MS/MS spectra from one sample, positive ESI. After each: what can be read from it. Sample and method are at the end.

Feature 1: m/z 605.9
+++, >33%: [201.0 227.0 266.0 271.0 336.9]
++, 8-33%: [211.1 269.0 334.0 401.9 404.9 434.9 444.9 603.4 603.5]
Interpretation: Reads as inorganic or metal-containing ion. Estimated probability 0.65. RT 11.6 min.

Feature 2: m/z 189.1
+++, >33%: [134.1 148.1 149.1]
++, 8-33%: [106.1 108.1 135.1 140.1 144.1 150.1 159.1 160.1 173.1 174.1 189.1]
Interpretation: The ion is C12H17N2+. A better scan would help confirm this. RT 11.4 min.

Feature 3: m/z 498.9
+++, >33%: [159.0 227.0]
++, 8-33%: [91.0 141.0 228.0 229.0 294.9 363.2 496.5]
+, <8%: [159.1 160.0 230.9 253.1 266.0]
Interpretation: Reads as inorganic or metal-containing ion. Estimated probability 0.80. RT 10.3 min.

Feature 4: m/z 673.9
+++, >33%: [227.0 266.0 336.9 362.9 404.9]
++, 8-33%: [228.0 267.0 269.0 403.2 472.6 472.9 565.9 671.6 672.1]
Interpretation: Reads as inorganic or metal-containing ion. Estimated probability 0.65. RT 10.9 min.

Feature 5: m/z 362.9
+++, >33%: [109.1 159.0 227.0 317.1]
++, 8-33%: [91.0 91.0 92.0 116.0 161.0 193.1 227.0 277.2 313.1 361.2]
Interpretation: Reads as inorganic or metal-containing ion. A better scan would help confirm this. Estimated probability 0.74. RT 10.6 min.

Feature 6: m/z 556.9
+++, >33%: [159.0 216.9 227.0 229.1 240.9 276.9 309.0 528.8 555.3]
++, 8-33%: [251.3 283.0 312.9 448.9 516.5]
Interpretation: Reads as inorganic or metal-containing ion. Estimated probability 0.65. RT 11.1 min.

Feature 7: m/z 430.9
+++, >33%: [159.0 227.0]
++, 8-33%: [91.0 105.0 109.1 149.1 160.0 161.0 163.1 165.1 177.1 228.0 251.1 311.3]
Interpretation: Reads as inorganic or metal-containing ion. A better scan would help confirm this. Estimated probability 0.73. RT 10.6 min.

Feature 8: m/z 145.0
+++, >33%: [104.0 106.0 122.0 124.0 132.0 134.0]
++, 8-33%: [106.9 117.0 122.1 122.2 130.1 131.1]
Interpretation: Reads as inorganic or metal-containing ion. Estimated probability 0.80. RT 10.6 min.

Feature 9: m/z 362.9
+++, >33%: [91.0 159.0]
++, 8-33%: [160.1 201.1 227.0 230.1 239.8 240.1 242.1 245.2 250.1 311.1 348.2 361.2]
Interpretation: Reads as inorganic or metal-containing ion. A better scan would help confirm this. Estimated probability 0.76. RT 11.2 min.

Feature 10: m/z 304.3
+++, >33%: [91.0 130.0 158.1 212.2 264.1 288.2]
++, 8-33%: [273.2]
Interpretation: Tentative composition C21H38N+. A better scan would help confirm this. RT 10.5 min.

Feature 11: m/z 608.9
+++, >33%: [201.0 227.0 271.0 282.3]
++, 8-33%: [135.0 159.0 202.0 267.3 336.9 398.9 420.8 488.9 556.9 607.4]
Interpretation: Reads as inorganic or metal-containing ion. Estimated probability 0.65. RT 10.8 min.

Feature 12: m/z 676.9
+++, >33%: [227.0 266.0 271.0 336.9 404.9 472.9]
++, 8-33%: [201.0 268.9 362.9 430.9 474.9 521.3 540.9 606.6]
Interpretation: Reads as inorganic or metal-containing ion. Estimated probability 0.65. RT 11.3 min.

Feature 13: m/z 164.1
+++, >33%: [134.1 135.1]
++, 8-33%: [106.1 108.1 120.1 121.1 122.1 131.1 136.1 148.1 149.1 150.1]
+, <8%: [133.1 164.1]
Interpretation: Ion C11H18N+, likely [M+H]+ of C11H17N; structure open. RT 10.3 min.

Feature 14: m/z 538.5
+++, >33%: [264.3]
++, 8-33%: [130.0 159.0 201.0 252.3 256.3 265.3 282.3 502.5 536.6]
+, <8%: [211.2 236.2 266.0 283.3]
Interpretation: A weak lead: Cer 34:1;O2, C34H67NO3, [M+H]+. RT 11.0 min.

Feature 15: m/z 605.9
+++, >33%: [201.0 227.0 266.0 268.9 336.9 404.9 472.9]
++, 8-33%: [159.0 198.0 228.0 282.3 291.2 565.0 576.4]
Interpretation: Reads as inorganic or metal-containing ion. Estimated probability 0.65. RT 10.9 min.

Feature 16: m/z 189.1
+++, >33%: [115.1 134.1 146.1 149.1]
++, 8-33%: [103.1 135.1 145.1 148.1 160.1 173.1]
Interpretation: Ion C12H17N2+, likely [M+H]+ of C12H16N2; structure open. Estimated probability 0.83. RT 10.7 min.

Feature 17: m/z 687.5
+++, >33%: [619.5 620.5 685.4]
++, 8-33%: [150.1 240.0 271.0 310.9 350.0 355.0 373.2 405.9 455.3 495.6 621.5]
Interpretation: Reads as inorganic or metal-containing ion. Estimated probability 0.65. RT 11.1 min.

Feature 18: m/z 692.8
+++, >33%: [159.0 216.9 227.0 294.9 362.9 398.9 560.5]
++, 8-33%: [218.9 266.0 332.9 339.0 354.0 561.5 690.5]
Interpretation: Reads as inorganic or metal-containing ion. Estimated probability 0.65. RT 11.0 min.

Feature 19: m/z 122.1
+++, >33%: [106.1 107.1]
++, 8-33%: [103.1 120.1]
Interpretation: The ion is C8H12N+. A better scan would help confirm this. RT 10.3 min.

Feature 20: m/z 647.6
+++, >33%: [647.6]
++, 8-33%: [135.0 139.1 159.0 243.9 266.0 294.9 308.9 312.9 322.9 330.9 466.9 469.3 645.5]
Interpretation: Reads as inorganic or metal-containing ion. Estimated probability 0.65. RT 10.5 min.

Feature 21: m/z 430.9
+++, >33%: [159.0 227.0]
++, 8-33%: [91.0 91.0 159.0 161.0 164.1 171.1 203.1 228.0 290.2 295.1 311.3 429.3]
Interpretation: Reads as inorganic or metal-containing ion. Estimated probability 0.80. RT 11.2 min.

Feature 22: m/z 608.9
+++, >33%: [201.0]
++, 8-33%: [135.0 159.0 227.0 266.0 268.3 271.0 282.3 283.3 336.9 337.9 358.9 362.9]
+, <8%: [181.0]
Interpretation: Reads as inorganic or metal-containing ion. Estimated probability 0.65. RT 11.4 min.

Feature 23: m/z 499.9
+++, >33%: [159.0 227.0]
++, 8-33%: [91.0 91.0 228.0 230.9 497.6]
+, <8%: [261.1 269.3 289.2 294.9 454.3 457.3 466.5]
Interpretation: Reads as inorganic or metal-containing ion. Estimated probability 0.65. RT 11.6 min.

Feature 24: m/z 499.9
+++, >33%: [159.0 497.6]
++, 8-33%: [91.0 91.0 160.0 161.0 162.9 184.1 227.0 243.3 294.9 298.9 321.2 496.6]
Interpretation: Reads as inorganic or metal-containing ion. Estimated probability 0.65. RT 11.0 min.

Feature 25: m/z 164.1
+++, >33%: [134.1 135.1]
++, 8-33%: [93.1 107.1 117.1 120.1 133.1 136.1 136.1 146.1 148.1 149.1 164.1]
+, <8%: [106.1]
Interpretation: Ion C11H18N+, likely [M+H]+ of C11H17N; structure open. A better scan would help confirm this. Estimated probability 0.81. RT 11.4 min.

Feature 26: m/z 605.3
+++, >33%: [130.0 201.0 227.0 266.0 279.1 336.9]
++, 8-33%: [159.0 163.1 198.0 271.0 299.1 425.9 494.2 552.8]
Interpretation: Tentative composition C33H51O6P2+. A better scan would help confirm this. RT 10.3 min.

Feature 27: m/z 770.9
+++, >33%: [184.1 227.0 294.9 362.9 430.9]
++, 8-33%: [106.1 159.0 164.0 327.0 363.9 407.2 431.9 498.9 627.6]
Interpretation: Reads as salt cluster ion (C11H7O18F6Na10+). A better scan would help confirm this. Estimated probability 0.86. RT 11.2 min.

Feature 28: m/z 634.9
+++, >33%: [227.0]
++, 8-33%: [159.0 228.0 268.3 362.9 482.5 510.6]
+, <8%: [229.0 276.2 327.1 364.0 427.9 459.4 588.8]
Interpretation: Reads as inorganic or metal-containing ion. A better scan would help confirm this. Estimated probability 0.76. RT 10.5 min.

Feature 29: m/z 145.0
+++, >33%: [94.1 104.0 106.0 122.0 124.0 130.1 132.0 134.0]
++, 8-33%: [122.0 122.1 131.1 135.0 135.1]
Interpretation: Reads as inorganic or metal-containing ion. Estimated probability 0.80. RT 11.2 min.

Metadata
Species: Homo sapiens
Mass spectrometer: maXis
Preparation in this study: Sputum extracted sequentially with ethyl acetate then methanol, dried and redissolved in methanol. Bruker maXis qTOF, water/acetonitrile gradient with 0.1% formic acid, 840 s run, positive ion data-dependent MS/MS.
Sample metadata: method: Bruker maXis qTOF, positive mode, LC-MS/MS; extract: ethyl acetate then methanol; material: sputum; clinical group: cystic fibrosis
Project: CF Sputum Samples Exacerbation Longitudinal
Tags: cystic fibrosis, sputum
